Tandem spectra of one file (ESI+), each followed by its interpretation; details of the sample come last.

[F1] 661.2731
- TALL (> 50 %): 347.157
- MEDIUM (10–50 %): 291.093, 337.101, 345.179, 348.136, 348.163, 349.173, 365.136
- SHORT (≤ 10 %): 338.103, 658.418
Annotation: Formula: undetermined. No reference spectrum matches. Elutes at 5.9 min.

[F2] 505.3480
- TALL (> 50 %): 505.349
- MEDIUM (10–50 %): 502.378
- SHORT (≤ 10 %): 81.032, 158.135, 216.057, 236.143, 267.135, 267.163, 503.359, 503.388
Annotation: Formula: undetermined. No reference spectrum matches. Elutes at 7.3 min.

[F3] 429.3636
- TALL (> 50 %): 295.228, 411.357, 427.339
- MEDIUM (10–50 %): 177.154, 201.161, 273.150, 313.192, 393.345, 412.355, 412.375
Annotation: Mass differences fit H2O to 411.357, 2 H2O to 393.345. Formula: undetermined. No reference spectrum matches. Elutes at 7.6 min.

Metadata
Organism or sample type: Homo sapiens
MS platform: maXis
Extract: 80% methanol
Treatment: decomposition of donor body outdoors
Method: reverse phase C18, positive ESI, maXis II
Material: skin swab
Clinical group: deceased
Project: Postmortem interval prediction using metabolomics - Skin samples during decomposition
